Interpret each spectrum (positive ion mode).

{"SpectrumId": "F1", "Pepmass": 350.3430, "mz_array": [112.0768, 113.0745, 113.0834, 140.1069, 154.1243, 168.1383, 196.1670, 308.3339, 350.3444], "intensity_array": [100, 4, 5, 3, 11, 7, 2, 2, 46], "assignment": ["C6H10NO+", "", "", "", "C9H16NO+ (loss of C14H28)", "C10H18NO+ (loss of C13H26)", "", "", "C23H44NO+ (precursor)"]}
Interpretation: Probably FA 18:1 amide of piperidine, C23H43NO, as [M+H]+. Confidence 0.85. Retention time: 16.8 min.

{"SpectrumId": "F2", "Pepmass": 506.5291, "mz_array": [102.0938, 109.1056, 111.1214, 125.1331, 239.2381, 256.2650, 257.2584, 257.2699, 266.2926, 268.3020, 269.3013, 270.3210, 506.5242], "intensity_array": [4, 2, 4, 2, 7, 49, 3, 3, 2, 100, 17, 3, 15], "assignment": ["", "", "", "", "C16H31O+", "C16H34NO+", "", "", "", "C18H38N+", "", "", ""]}
Interpretation: Tentatively N-[(Z)-octadec-9-enyl]hexadecanamide, CCCCCCCCC=CCCCCCCCCNC(=O)CCCCCCCCCCCCCCC or a related isomer (C34H67NO, [M+H]+). Confidence 0.60. Retention time: 16.7 min.
Possible structures for C34H67NO [M+H]+ (probability): N-[(Z)-octadec-9-enyl]hexadecanamide, CCCCCCCCC=CCCCCCCCCNC(=O)CCCCCCCCCCCCCCC (0.60); none of these (0.40)

{"SpectrumId": "F3", "Pepmass": 350.3434, "mz_array": [112.0769, 113.0800, 140.1059, 154.1187, 154.1255, 156.1427, 168.1415, 182.1591, 196.1663, 350.3408], "intensity_array": [100, 5, 4, 5, 13, 2, 6, 6, 4, 65], "assignment": ["C6H10NO+", "", "", "", "", "", "", "", "", "C23H44NO+ (precursor)"]}
Interpretation: Tentatively the lipid FA 18:1 amide of piperidine (C23H43NO, [M+H]+). This scan alone may not settle the call. Confidence 0.56. Retention time: 16.8 min.

{"SpectrumId": "F4", "Pepmass": 506.5294, "mz_array": [102.0922, 109.1014, 111.1170, 116.1091, 123.1161, 142.1587, 198.2212, 212.2329, 256.2667, 257.2672, 268.3015, 269.2985, 269.3085, 270.3181, 352.3692], "intensity_array": [7, 7, 4, 3, 3, 4, 2, 4, 50, 8, 100, 7, 5, 5, 3], "assignment": ["C5H12NO+", "C8H13+", "", "", "", "", "", "", "C16H34NO+", "", "C18H38N+", "", "", "C18H40N+", ""]}
Interpretation: Tentatively N-[(Z)-octadec-9-enyl]hexadecanamide, CCCCCCCCC=CCCCCCCCCNC(=O)CCCCCCCCCCCCCCC or a related isomer (C34H67NO, [M+H]+). Confidence 0.61. Retention time: 16.7 min.
Possible structures for C34H67NO [M+H]+ (probability): N-[(Z)-octadec-9-enyl]hexadecanamide, CCCCCCCCC=CCCCCCCCCNC(=O)CCCCCCCCCCCCCCC (0.61); none of these (0.39)

{"SpectrumId": "F5", "Pepmass": 506.5305, "mz_array": [102.0901, 109.1032, 111.1131, 111.1193, 116.1093, 128.1470, 137.1340, 170.1899, 198.2271, 212.2363, 226.2587, 256.2437, 256.2638, 257.2642, 266.2855, 268.2998, 269.3047, 506.5292], "intensity_array": [4, 5, 3, 6, 3, 4, 4, 3, 3, 3, 2, 2, 50, 11, 4, 100, 26, 17], "assignment": ["", "C8H13+", "", "", "", "", "C10H17+", "", "", "", "", "", "C16H34NO+", "", "C18H36N+", "C18H38N+", "", "C34H68NO+ (precursor)"]}
Interpretation: Tentatively N-[(Z)-octadec-9-enyl]hexadecanamide, CCCCCCCCC=CCCCCCCCCNC(=O)CCCCCCCCCCCCCCC or a related isomer (C34H67NO, [M+H]+). Confidence 0.62. Retention time: 16.8 min.
Possible structures for C34H67NO [M+H]+ (probability): N-[(Z)-octadec-9-enyl]hexadecanamide, CCCCCCCCC=CCCCCCCCCNC(=O)CCCCCCCCCCCCCCC (0.62); none of these (0.38)

{"SpectrumId": "F6", "Pepmass": 376.3566, "mz_array": [107.0851, 109.1014, 112.0761, 113.0787, 121.1004, 124.1129, 128.1074, 138.0921, 140.1072, 152.1075, 154.1221, 166.1244, 236.2033, 264.2344, 278.2503, 306.2794, 348.3625, 376.3577], "intensity_array": [2, 6, 40, 2, 2, 4, 2, 23, 6, 4, 2, 8, 2, 2, 2, 2, 2, 100], "assignment": ["C8H11+", "C8H13+", "C6H10NO+", "", "", "C8H14N+", "C7H14NO+", "C8H12NO+", "C8H14NO+", "C9H14NO+", "", "C10H16NO+", "", "C17H30NO+ (loss of C8H16)", "C18H32NO+ (loss of C7H14)", "C20H36NO+ (loss of C5H10)", "C24H46N+ (loss of CO)", "C25H46NO+ (precursor)"]}
Interpretation: Tentatively the lipid FA 20:2 amide of piperidine (C25H45NO, [M+H]+). Confidence 0.62. Retention time: 17.0 min.

{"SpectrumId": "F7", "Pepmass": 364.3581, "mz_array": [107.0826, 113.0833, 114.0910, 126.0929, 128.1142, 140.1089, 141.1125, 142.1251, 154.1245, 168.1401, 182.1546, 196.1704, 210.1881, 224.2057, 238.2128, 266.2543, 280.2618, 364.3577], "intensity_array": [3, 7, 7, 26, 3, 21, 3, 5, 17, 10, 5, 7, 3, 4, 3, 3, 3, 100], "assignment": ["", "", "C6H12NO+", "C7H12NO+", "", "C8H14NO+", "", "", "C9H16NO+", "C10H18NO+ (loss of C14H28)", "C11H20NO+ (loss of C13H26)", "C12H22NO+ (loss of C12H24)", "C13H24NO+ (loss of C11H22)", "", "", "", "", "C24H46NO+ (precursor)"]}
Interpretation: Ion C24H46NO+, likely [M+H]+ of C24H45NO; structure open. Confidence 0.81. Retention time: 16.7 min.

{"SpectrumId": "F8", "Pepmass": 364.3582, "mz_array": [107.0823, 109.0641, 112.0806, 113.0847, 119.0850, 126.0925, 127.0959, 128.1031, 140.1076, 142.1223, 154.1250, 168.1397, 182.1510, 182.1586, 252.2272, 266.2456, 308.2912, 364.3574], "intensity_array": [2, 6, 3, 7, 3, 17, 2, 5, 12, 4, 18, 9, 4, 3, 3, 3, 4, 100], "assignment": ["", "C7H9O+", "", "", "C9H11+", "C7H12NO+", "", "", "C8H14NO+", "C8H16NO+", "C9H16NO+", "C10H18NO+ (loss of C14H28)", "", "", "", "", "", "C24H46NO+ (precursor)"]}
Interpretation: Tentative composition C24H46NO+. Confidence 0.83. Retention time: 16.7 min.

{"SpectrumId": "F9", "Pepmass": 350.3423, "mz_array": [107.0879, 112.0768, 113.0752, 113.0824, 135.1182, 138.0863, 138.0951, 140.1074, 154.1238, 168.1380, 182.1534, 196.1717, 350.3419], "intensity_array": [2, 85, 2, 7, 2, 3, 5, 8, 12, 6, 2, 2, 100], "assignment": ["", "C6H10NO+", "", "", "", "", "", "C8H14NO+", "C9H16NO+ (loss of C14H28)", "C10H18NO+ (loss of C13H26)", "", "", "C23H44NO+ (precursor)"]}
Interpretation: Probably FA 18:1 amide of piperidine, C23H43NO, as [M+H]+. Confidence 0.85. Retention time: 16.9 min.

{"SpectrumId": "F10", "Pepmass": 364.3580, "mz_array": [107.0815, 107.0880, 109.0656, 109.1026, 112.0824, 113.0837, 119.0875, 123.1170, 126.0922, 133.1048, 140.1065, 141.1105, 154.1256, 168.1401, 196.1695, 308.2968, 309.2978, 364.3574], "intensity_array": [3, 9, 6, 17, 6, 5, 6, 3, 15, 4, 9, 3, 11, 11, 4, 6, 4, 100], "assignment": ["", "", "C7H9O+", "C8H13+", "", "", "C9H11+", "C9H15+", "C7H12NO+", "", "C8H14NO+", "", "", "C10H18NO+ (loss of C14H28)", "C12H22NO+ (loss of C12H24)", "C20H38NO+ (loss of C4H8)", "", "C24H46NO+ (precursor)"]}
Interpretation: Probably FA 20:1 amide of pyrrolidine, C24H45NO, as [M+H]+. This scan alone may not settle the call. Confidence 0.72. Retention time: 16.7 min.

{"SpectrumId": "F11", "Pepmass": 506.5296, "mz_array": [102.0928, 109.1040, 111.1165, 123.1175, 256.2635, 257.2676, 266.2782, 268.3014, 269.3044, 270.3141, 506.5280], "intensity_array": [4, 5, 4, 4, 43, 9, 3, 100, 19, 3, 18], "assignment": ["", "", "", "", "C16H34NO+", "", "", "C18H38N+", "", "", "C34H68NO+ (precursor)"]}
Interpretation: Tentatively N-[(Z)-octadec-9-enyl]hexadecanamide, CCCCCCCCC=CCCCCCCCCNC(=O)CCCCCCCCCCCCCCC or a related isomer (C34H67NO, [M+H]+). Likely class: Fatty Acyls. Confidence 0.61. Retention time: 16.9 min.
Possible structures for C34H67NO [M+H]+ (probability): N-[(Z)-octadec-9-enyl]hexadecanamide, CCCCCCCCC=CCCCCCCCCNC(=O)CCCCCCCCCCCCCCC (0.61); none of these (0.39)

{"SpectrumId": "F12", "Pepmass": 506.5296, "mz_array": [102.0901, 102.0950, 109.0996, 116.1027, 125.1325, 142.1592, 170.1953, 212.2349, 239.2373, 256.2668, 257.2651, 266.2811, 267.2963, 268.2999, 269.3039, 270.2957, 270.3089, 506.5289], "intensity_array": [6, 3, 8, 2, 3, 4, 3, 3, 6, 43, 4, 3, 3, 100, 25, 2, 3, 22], "assignment": ["", "", "", "", "", "C9H20N+", "", "", "C16H31O+", "C16H34NO+", "", "", "", "C18H38N+", "", "", "", "C34H68NO+ (precursor)"]}
Interpretation: Tentatively N-[(Z)-octadec-9-enyl]hexadecanamide, CCCCCCCCC=CCCCCCCCCNC(=O)CCCCCCCCCCCCCCC or a related isomer (C34H67NO, [M+H]+). Confidence 0.59. Retention time: 16.9 min.
Possible structures for C34H67NO [M+H]+ (probability): N-[(Z)-octadec-9-enyl]hexadecanamide, CCCCCCCCC=CCCCCCCCCNC(=O)CCCCCCCCCCCCCCC (0.59); none of these (0.41)

{"SpectrumId": "F13", "Pepmass": 350.3419, "mz_array": [107.0857, 111.0847, 112.0761, 113.0783, 121.1028, 135.1171, 138.0918, 139.0951, 140.1078, 152.1055, 154.1261, 168.1400, 350.3419], "intensity_array": [1, 1, 11, 1, 2, 1, 9, 1, 3, 1, 1, 1, 100], "assignment": ["C8H11+", "", "C6H10NO+", "", "C9H13+", "C10H15+", "C8H12NO+", "", "C8H14NO+", "", "", "C10H18NO+ (loss of C13H26)", "C23H44NO+ (precursor)"]}
Interpretation: Tentatively the lipid FA 18:1 amide of piperidine (C23H43NO, [M+H]+). Confidence 0.63. Retention time: 17.0 min.

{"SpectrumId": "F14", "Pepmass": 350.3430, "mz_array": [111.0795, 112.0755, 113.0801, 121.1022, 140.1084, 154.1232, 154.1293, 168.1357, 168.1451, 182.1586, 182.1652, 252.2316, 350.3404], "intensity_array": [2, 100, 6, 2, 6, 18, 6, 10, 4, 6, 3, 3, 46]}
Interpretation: Ranked ion formulas (unconfirmed): C23H44NO+, score 0.81. If right, neutral C23H43NO, [M+H]+. If C23H44NO+: peaks explained: 154.1232 C9H16NO+, 140.1084 C8H14NO+, 112.0755 C6H10NO+. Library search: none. Retention time: 16.8 min.

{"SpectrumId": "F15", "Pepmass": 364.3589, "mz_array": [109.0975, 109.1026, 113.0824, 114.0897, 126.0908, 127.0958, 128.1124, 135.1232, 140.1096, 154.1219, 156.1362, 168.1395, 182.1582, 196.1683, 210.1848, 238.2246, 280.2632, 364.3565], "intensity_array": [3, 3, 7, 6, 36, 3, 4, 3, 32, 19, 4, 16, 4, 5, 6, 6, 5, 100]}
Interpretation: Tentative composition C24H46NO+. Retention time: 16.8 min.

{"SpectrumId": "F16", "Pepmass": 506.5288, "mz_array": [102.0909, 109.1051, 111.1216, 123.1126, 125.1328, 142.1607, 170.1935, 184.2074, 212.2414, 227.2607, 256.2606, 256.2735, 257.2670, 266.2888, 268.3012, 269.2957, 269.3069, 506.5337], "intensity_array": [6, 3, 2, 2, 3, 2, 3, 3, 2, 2, 32, 15, 4, 3, 100, 14, 16, 27], "assignment": ["C5H12NO+", "", "", "", "", "", "", "", "", "", "", "", "", "", "C18H38N+", "", "", "C34H68NO+ (precursor)"]}
Interpretation: Tentatively N-[(Z)-octadec-9-enyl]hexadecanamide, CCCCCCCCC=CCCCCCCCCNC(=O)CCCCCCCCCCCCCCC or a related isomer (C34H67NO, [M+H]+). Confidence 0.61. Retention time: 16.6 min.
Possible structures for C34H67NO [M+H]+ (probability): N-[(Z)-octadec-9-enyl]hexadecanamide, CCCCCCCCC=CCCCCCCCCNC(=O)CCCCCCCCCCCCCCC (0.61); none of these (0.39)

{"SpectrumId": "F17", "Pepmass": 506.5296, "mz_array": [102.0920, 109.1010, 111.1113, 116.1045, 123.1149, 170.1879, 198.2245, 239.2415, 256.2655, 257.2653, 268.3019, 269.3001, 269.3160, 341.3663, 436.4426, 506.5272], "intensity_array": [5, 4, 3, 2, 3, 2, 5, 3, 44, 8, 100, 12, 3, 2, 2, 15], "assignment": ["C5H12NO+", "", "", "", "", "", "C13H28N+", "", "C16H34NO+", "", "C18H38N+", "", "", "", "", "C34H68NO+ (precursor)"]}
Interpretation: Tentatively N-[(Z)-octadec-9-enyl]hexadecanamide, CCCCCCCCC=CCCCCCCCCNC(=O)CCCCCCCCCCCCCCC or a related isomer (C34H67NO, [M+H]+). Likely class: Fatty Acyls. Confidence 0.60. Retention time: 16.7 min.
Possible structures for C34H67NO [M+H]+ (probability): N-[(Z)-octadec-9-enyl]hexadecanamide, CCCCCCCCC=CCCCCCCCCNC(=O)CCCCCCCCCCCCCCC (0.60); none of these (0.40)

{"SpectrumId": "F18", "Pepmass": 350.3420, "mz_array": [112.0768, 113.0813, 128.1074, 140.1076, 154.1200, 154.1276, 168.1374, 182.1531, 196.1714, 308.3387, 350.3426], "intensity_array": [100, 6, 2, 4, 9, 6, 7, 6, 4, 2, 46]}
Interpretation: Ranked ion formulas (unconfirmed): C23H44NO+, score 0.56. If right, neutral C23H43NO, [M+H]+. If C23H44NO+: assigned ions: 140.1076 C8H14NO+, 112.0768 C6H10NO+. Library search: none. Retention time: 16.8 min.

{"SpectrumId": "F19", "Pepmass": 364.3576, "mz_array": [111.0798, 113.0839, 114.0921, 121.1018, 126.0930, 127.0994, 128.1063, 140.1084, 141.1124, 154.1250, 168.1354, 168.1456, 182.1571, 196.1725, 210.1870, 224.2001, 252.2327, 364.3581], "intensity_array": [2, 4, 2, 3, 26, 3, 4, 21, 2, 13, 7, 4, 7, 3, 5, 3, 2, 100], "assignment": ["C7H11O+", "", "C6H12NO+", "C9H13+", "C7H12NO+", "", "", "C8H14NO+", "", "C9H16NO+", "", "", "", "C12H22NO+ (loss of C12H24)", "C13H24NO+ (loss of C11H22)", "", "C16H30NO+ (loss of C8H16)", "C24H46NO+ (precursor)"]}
Interpretation: Ion C24H46NO+, likely [M+H]+ of C24H45NO; structure open. Confidence 0.84. Retention time: 16.7 min.

{"SpectrumId": "F20", "Pepmass": 350.3420, "mz_array": [112.0760, 113.0782, 113.0831, 154.1228, 168.1362, 168.1446, 182.1572, 350.3407], "intensity_array": [100, 7, 4, 17, 5, 5, 4, 59], "assignment": ["C6H10NO+", "", "", "C9H16NO+ (loss of C14H28)", "", "", "", "C23H44NO+ (precursor)"]}
Interpretation: Probably FA 18:1 amide of piperidine, C23H43NO, as [M+H]+. Confidence 0.85. Retention time: 16.8 min.

{"SpectrumId": "F21", "Pepmass": 506.5296, "mz_array": [102.0867, 102.0940, 109.0989, 109.1056, 111.1209, 116.1087, 170.1888, 184.2114, 198.2243, 212.2450, 239.2377, 256.2653, 257.2668, 268.3015, 269.3080, 269.3166, 298.3072, 506.5331], "intensity_array": [4, 4, 4, 3, 2, 4, 3, 3, 6, 3, 5, 39, 7, 100, 16, 5, 3, 25], "assignment": ["", "", "", "", "", "", "", "", "C13H28N+", "", "C16H31O+", "C16H34NO+", "", "C18H38N+", "", "", "", "C34H68NO+ (precursor)"]}
Interpretation: Tentatively N-[(Z)-octadec-9-enyl]hexadecanamide, CCCCCCCCC=CCCCCCCCCNC(=O)CCCCCCCCCCCCCCC or a related isomer (C34H67NO, [M+H]+). Confidence 0.61. Retention time: 16.6 min.
Possible structures for C34H67NO [M+H]+ (probability): N-[(Z)-octadec-9-enyl]hexadecanamide, CCCCCCCCC=CCCCCCCCCNC(=O)CCCCCCCCCCCCCCC (0.61); none of these (0.39)

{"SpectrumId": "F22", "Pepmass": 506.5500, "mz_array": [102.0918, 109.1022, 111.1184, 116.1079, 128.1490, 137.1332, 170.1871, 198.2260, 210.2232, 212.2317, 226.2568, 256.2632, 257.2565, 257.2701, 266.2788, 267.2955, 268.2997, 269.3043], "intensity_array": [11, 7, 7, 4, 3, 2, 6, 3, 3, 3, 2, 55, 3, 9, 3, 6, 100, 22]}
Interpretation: Fragments with one fitting formula: 111.1184 C8H15+, 109.1022 C8H13+. No formula scored well. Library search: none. Retention time: 16.9 min.

{"SpectrumId": "F23", "Pepmass": 376.3578, "mz_array": [107.0864, 109.1012, 112.0763, 113.0806, 121.1034, 123.1174, 138.0918, 139.0970, 140.1085, 152.1100, 154.1233, 166.1233, 166.1309, 264.2350, 278.2472, 292.2652, 348.3610, 376.3579], "intensity_array": [3, 7, 47, 3, 3, 3, 21, 2, 6, 3, 3, 6, 2, 2, 2, 2, 3, 100], "assignment": ["C8H11+", "C8H13+", "C6H10NO+", "", "C9H13+", "C9H15+", "C8H12NO+", "", "C8H14NO+", "", "C9H16NO+", "C10H16NO+", "", "", "C18H32NO+ (loss of C7H14)", "C19H34NO+ (loss of C6H12)", "", "C25H46NO+ (precursor)"]}
Interpretation: Tentatively the lipid FA 20:2 amide of piperidine (C25H45NO, [M+H]+). Confidence 0.62. Retention time: 16.9 min.

{"SpectrumId": "F24", "Pepmass": 506.5283, "mz_array": [100.1141, 102.0930, 109.1021, 111.1135, 111.1204, 116.1062, 137.1328, 198.2249, 212.2402, 239.2387, 256.2622, 257.2711, 266.2834, 267.2843, 268.3008, 269.2981, 269.3084, 506.5290], "intensity_array": [3, 6, 4, 4, 2, 2, 3, 3, 4, 6, 43, 5, 2, 3, 100, 11, 16, 14], "assignment": ["", "C5H12NO+", "", "", "", "", "", "", "", "C16H31O+", "", "", "", "", "C18H38N+", "", "", "C34H68NO+ (precursor)"]}
Interpretation: Tentatively N-[(Z)-octadec-9-enyl]hexadecanamide, CCCCCCCCC=CCCCCCCCCNC(=O)CCCCCCCCCCCCCCC or a related isomer (C34H67NO, [M+H]+). Likely class: Fatty Acyls. Confidence 0.62. Retention time: 16.5 min.
Possible structures for C34H67NO [M+H]+ (probability): N-[(Z)-octadec-9-enyl]hexadecanamide, CCCCCCCCC=CCCCCCCCCNC(=O)CCCCCCCCCCCCCCC (0.62); none of these (0.38)

{"SpectrumId": "F25", "Pepmass": 506.5285, "mz_array": [102.0928, 109.0934, 109.1029, 111.1184, 123.1188, 156.1738, 170.1908, 184.2031, 184.2103, 256.2621, 257.2753, 268.3004, 268.3231, 269.3026], "intensity_array": [4, 2, 6, 4, 3, 3, 3, 3, 3, 58, 3, 100, 2, 26], "assignment": ["C5H12NO+", "", "C8H13+", "C8H15+", "", "", "", "", "", "", "", "C18H38N+", "", ""]}
Interpretation: Tentatively N-[(Z)-octadec-9-enyl]hexadecanamide, CCCCCCCCC=CCCCCCCCCNC(=O)CCCCCCCCCCCCCCC or a related isomer (C34H67NO, [M+H]+). Likely class: Fatty Acyls. Confidence 0.60. Retention time: 16.6 min.
Possible structures for C34H67NO [M+H]+ (probability): N-[(Z)-octadec-9-enyl]hexadecanamide, CCCCCCCCC=CCCCCCCCCNC(=O)CCCCCCCCCCCCCCC (0.60); none of these (0.40)

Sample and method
Species: Piper nigrum
Acquired on: Xevo G2 Q-Tof
Run details: material: plant fruit; method: positive ion mode, C18, Xevo G2 Q-TOF; extract: methanol
Study: LC-MS/MS data from 337 Medicinal Plants listed in Korean Pharmacopeia
Tags: medicinal plants
